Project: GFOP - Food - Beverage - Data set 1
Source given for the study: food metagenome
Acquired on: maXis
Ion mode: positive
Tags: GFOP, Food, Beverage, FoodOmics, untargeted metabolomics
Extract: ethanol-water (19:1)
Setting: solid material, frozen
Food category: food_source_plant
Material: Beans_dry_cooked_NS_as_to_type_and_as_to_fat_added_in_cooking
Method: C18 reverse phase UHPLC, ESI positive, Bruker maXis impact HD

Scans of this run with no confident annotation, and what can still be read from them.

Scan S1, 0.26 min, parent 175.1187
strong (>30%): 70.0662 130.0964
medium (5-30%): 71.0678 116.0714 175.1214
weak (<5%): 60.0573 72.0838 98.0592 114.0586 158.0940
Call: [M+H]+ of C6H14N4O2; a weak lead is Arginine, NC(N)=NCCCC(N)C(=O)O or something close to it. This scan alone may not settle the call. Confidence 0.66.
Peak assignments: 70.0662: C4H8N+ | 116.0714: C5H10NO2+ (loss of CH5N3) | 175.1214: precursor
Ranked candidates for C6H14N4O2 [M+H]+: Arginine, NC(N)=NCCCC(N)C(=O)O, p=0.26 | not listed, p=0.74

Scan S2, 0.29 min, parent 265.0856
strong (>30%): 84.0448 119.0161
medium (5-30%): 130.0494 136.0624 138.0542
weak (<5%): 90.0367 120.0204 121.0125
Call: [M+H]+ of C9H16N2O5S; a weak lead is CC(CSCC(N)C(=O)NCC(=O)O)C(=O)O or something close to it. This scan alone may not settle the call. Confidence 0.56.
Peak assignments: 84.0448: C4H6NO+ | 119.0161: C4H7O2S+ | 130.0494: C5H8NO3+
Ranked candidates for C9H16N2O5S [M+H]+: CC(CSCC(N)C(=O)NCC(=O)O)C(=O)O, p=0.56 | not listed, p=0.44

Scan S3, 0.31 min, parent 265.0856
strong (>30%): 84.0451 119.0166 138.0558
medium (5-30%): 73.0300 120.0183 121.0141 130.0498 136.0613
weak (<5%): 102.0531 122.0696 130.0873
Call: [M+H]+ of C9H16N2O5S; best candidate, uncertain: Glutamyl-S-methylcysteine, CSCC(NC(=O)CCC(N)C(=O)O)C(=O)O. Confidence 0.70.
Peak assignments: 84.0451: C4H6NO+ | 119.0166: C4H7O2S+ | 121.0141: C3H5O5+ | 130.0498: C5H8NO3+ | 136.0613: C4H10NO4+ | 138.0558: C7H8NO2+
Ranked candidates for C9H16N2O5S [M+H]+: Glutamyl-S-methylcysteine, CSCC(NC(=O)CCC(N)C(=O)O)C(=O)O, p=0.70 | not listed, p=0.30

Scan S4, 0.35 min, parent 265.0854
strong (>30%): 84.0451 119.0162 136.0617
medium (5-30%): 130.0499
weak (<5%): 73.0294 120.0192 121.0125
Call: Likely Glutamyl-S-methylcysteine, CSCC(NC(=O)CCC(N)C(=O)O)C(=O)O (C9H16N2O5S, [M+H]+). Confidence 0.71.
Peak assignments: 73.0294: C3H5O2+ | 84.0451: C4H6NO+ | 119.0162: C4H7O2S+ (piece *C(CSC)C(=O)O) | 130.0499: C5H8NO3+ (piece *C(=O)CCC(N)C(=O)O) | 136.0617: C4H10NO4+
Ranked candidates for C9H16N2O5S [M+H]+: Glutamyl-S-methylcysteine, CSCC(NC(=O)CCC(N)C(=O)O)C(=O)O, p=0.71 | not listed, p=0.29

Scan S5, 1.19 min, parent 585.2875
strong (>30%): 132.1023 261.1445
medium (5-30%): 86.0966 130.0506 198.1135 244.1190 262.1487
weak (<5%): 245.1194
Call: By mass alone: 132.1023 C6H14NO2+, 130.0506 C5H8NO3+, 86.0966 C5H12N+.

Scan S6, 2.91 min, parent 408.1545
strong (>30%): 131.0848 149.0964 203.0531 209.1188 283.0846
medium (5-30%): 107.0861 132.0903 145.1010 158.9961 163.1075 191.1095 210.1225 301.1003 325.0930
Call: By mass alone: 163.1075 C6H15N2O3+, 145.1010 C11H13+, 107.0861 C8H11+.

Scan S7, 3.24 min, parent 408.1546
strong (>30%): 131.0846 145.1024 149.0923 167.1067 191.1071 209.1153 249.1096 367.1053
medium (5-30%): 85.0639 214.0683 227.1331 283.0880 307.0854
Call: By mass alone: 149.0923 C5H13N2O3+, 145.1024 C11H13+.

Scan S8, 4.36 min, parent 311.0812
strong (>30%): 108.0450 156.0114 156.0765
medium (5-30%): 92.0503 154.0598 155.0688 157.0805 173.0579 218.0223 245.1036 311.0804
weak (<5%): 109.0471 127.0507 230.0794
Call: Likely Sulfadimethoxine, COc1cc(NS(=O)(=O)c2ccc(N)cc2)nc(OC)n1 (C12H14N4O4S, [M+H]+). Confidence 0.79.
Peak assignments: 92.0503: C6H6N+ (piece *c1ccc(N)cc1) | 108.0450: C6H6NO+ | 127.0507: C5H7N2O2+ | 156.0114: C6H6NO2S+ (piece *S(=O)(=O)c1ccc(N)cc1) | 156.0765: C6H10N3O2+ (piece *Nc1cc(OC)nc(OC)n1) | 245.1036: C12H13N4O2+ (loss of H2O2S) | 311.0804: precursor
Ranked candidates for C12H14N4O4S [M+H]+: Sulfadimethoxine, COc1cc(NS(=O)(=O)c2ccc(N)cc2)nc(OC)n1, p=0.79 | sulphamoprine, COc1cc(OC)nc(NS(=O)(=O)c2ccc(N)cc2)n1, p=0.09 | Sulfadoxine, COc1ncnc(NS(=O)(=O)c2ccc(N)cc2)c1OC, p=0.05 | not listed, p=0.07

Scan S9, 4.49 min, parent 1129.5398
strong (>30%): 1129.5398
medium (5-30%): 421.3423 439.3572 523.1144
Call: Composition C53H86NaO24+; not identified further. This ion alone may not settle the call.

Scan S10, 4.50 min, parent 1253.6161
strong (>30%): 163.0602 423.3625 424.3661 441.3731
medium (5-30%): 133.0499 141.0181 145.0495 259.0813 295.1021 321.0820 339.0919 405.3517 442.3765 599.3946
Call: [M+H]+ of C59H96O28; a weak lead is CC1(C)CC(OC2OCC(O)C(O)C2OC2OC(CO)C(O)C(O)C2O)C2(C)CCC3(C)C(=CCC4C5(C)CCC(OC6OC(C(=O)O)C(O)C(O)C6OC6OC(CO)C(O)C(O)C6OC6OC(CO)C(O)C(O)C6O)C(C)(CO)C5CCC43C)C2C1 or something close to it. Confidence 0.51.
Peak assignments: 133.0499: C5H9O4+ | 141.0181: C6H5O4+ | 145.0495: C6H9O4+ | 163.0602: C6H11O5+ | 259.0813: C11H15O7+ | 295.1021: C11H19O9+ | 321.0820: C12H17O10+ | 339.0919: C12H19O11+ | 405.3517: C30H45+ | 423.3625: C30H47O+ | 441.3731: C30H49O2+

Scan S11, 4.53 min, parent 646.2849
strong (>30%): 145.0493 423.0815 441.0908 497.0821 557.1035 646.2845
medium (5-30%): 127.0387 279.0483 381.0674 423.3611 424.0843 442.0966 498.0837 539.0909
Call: No annotation.

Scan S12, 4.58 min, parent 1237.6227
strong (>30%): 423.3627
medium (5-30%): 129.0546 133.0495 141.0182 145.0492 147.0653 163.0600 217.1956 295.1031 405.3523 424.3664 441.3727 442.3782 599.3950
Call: [M+H]+ of C59H96O27; a weak lead is CC1OC(OC2C(OC3C(OC4CCC5(C)C(CCC6(C)C5CC=C5C7CC(C)(C)CC(OC8OCC(O)C(O)C8OC8OC(CO)C(O)C(O)C8O)C7(C)CCC56C)C4(C)CO)OC(C(=O)O)C(O)C3O)OC(CO)C(O)C2O)C(O)C(O)C1O or something close to it. Confidence 0.52.
Peak assignments: 129.0546: C6H9O3+ | 133.0495: C5H9O4+ | 141.0182: C6H5O4+ | 145.0492: C6H9O4+ | 147.0653: C6H11O4+ | 163.0600: C6H11O5+ | 217.1956: C16H25+ | 295.1031: C11H19O9+ | 405.3523: C30H45+ | 423.3627: C30H47O+ | 441.3727: C30H49O2+
Ranked candidates for C59H96O27 [M+H]+: CC1OC(OC2C(OC3C(C(=O)O)OC(OC4CCC5(C)C(CCC6(C)C5CCC57OCC8(CCC(C)(C)CC85)C(O)CC67C)C4(C)C)C(OC4OC(CO)C(OC5OC(CO)C(O)C5O)C(O)C4O)C3O)OC(CO)C(O)C2O)C(O)C(O)C1O, p=0.07 | CC1OC(OC2C(OC3C(O)C(C(=O)O)OC(OC4CCC5(C)C(CCC6(C)C5CCC57OCC8(CCC(C)(C)CC85)C(O)CC67C)C4(C)C)C3OC3OC(CO)C(OC4OCC(O)C(O)C4O)C(O)C3O)OC(CO)C(O)C2O)C(O)C(O)C1O, p=0.06 | CC1OC(OC2C(OC3C(OC4CCC5(C)C(CCC6(C)C5CC=C5C7CC(C)(C)CC(OC8OCC(O)C(O)C8OC8OC(CO)C(O)C(O)C8O)C7(C)CCC56C)C4(C)CO)OC(C(=O)O)C(O)C3O)OC(CO)C(O)C2O)C(O)C(O)C1O, p=0.04 | not listed, p=0.83

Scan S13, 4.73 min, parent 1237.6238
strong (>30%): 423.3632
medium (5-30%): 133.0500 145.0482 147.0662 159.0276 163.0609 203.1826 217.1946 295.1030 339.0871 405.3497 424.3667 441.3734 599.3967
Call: [M+H]+ of C59H96O27; a weak lead is CC1OC(OC2C(OC3C(OC4CCC5(C)C(CCC6(C)C5CC=C5C7CC(C)(C)CC(OC8OCC(O)C(O)C8OC8OC(CO)C(O)C(O)C8O)C7(C)CCC56C)C4(C)CO)OC(C(=O)O)C(O)C3O)OC(CO)C(O)C2O)C(O)C(O)C1O or something close to it. Confidence 0.52.
Peak assignments: 133.0500: C5H9O4+ | 147.0662: C6H11O4+ | 163.0609: C6H11O5+ | 295.1030: C11H19O9+ | 339.0871: C19H15O6+ | 423.3632: C30H47O+ | 441.3734: C30H49O2+
Ranked candidates for C59H96O27 [M+H]+: CC1OC(OC2C(OC3C(C(=O)O)OC(OC4CCC5(C)C(CCC6(C)C5CCC57OCC8(CCC(C)(C)CC85)C(O)CC67C)C4(C)C)C(OC4OC(CO)C(OC5OC(CO)C(O)C5O)C(O)C4O)C3O)OC(CO)C(O)C2O)C(O)C(O)C1O, p=0.07 | CC1OC(OC2C(OC3C(O)C(C(=O)O)OC(OC4CCC5(C)C(CCC6(C)C5CCC57OCC8(CCC(C)(C)CC85)C(O)CC67C)C4(C)C)C3OC3OC(CO)C(OC4OCC(O)C(O)C4O)C(O)C3O)OC(CO)C(O)C2O)C(O)C(O)C1O, p=0.06 | CC1OC(OC2C(OC3C(OC4CCC5(C)C(CCC6(C)C5CC=C5C7CC(C)(C)CC(OC8OCC(O)C(O)C8OC8OC(CO)C(O)C(O)C8O)C7(C)CCC56C)C4(C)CO)OC(C(=O)O)C(O)C3O)OC(CO)C(O)C2O)C(O)C(O)C1O, p=0.04 | not listed, p=0.83

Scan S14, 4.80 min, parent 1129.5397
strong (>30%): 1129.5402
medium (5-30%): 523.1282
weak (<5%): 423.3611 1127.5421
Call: Tentative composition C53H86NaO24+. This ion alone may not settle the call.

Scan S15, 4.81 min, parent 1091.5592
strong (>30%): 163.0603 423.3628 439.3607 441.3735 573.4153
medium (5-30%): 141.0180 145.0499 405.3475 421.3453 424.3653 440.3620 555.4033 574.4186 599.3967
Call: C53H87O23+; most likely C53H86O23 as [M+H]+. No structure assigned. This scan alone may not settle the call. Confidence 0.85.
Peak assignments: 141.0180: C6H5O4+ | 145.0499: C6H9O4+ | 163.0603: C6H11O5+ | 423.3628: C30H47O+ | 439.3607: C30H47O2+ | 441.3735: C30H49O2+
Ranked candidates for C53H86O23 [M+H]+: CC1(C)CC(OC2OCC(O)C(O)C2O)C2(C)CCC3(C)C(=CCC4C5(C)CCC(OC6OC(C(=O)O)C(O)C(O)C6OC6OC(CO)C(O)C(O)C6OC6OC(CO)C(O)C(O)C6O)C(C)(CO)C5CCC43C)C2C1 (in silico), p=0.07 | CC1(C)CC2C3=CCC4C5(C)CCC(OC6OC(C(=O)O)C(O)C(O)C6OC6OC(CO)C(O)C(O)C6OC6OC(CO)C(O)C(O)C6O)C(C)(CO)C5CCC4(C)C3(C)CCC2(C)CC1OC1OCC(O)C(O)C1O, p=0.07 | not listed, p=0.86
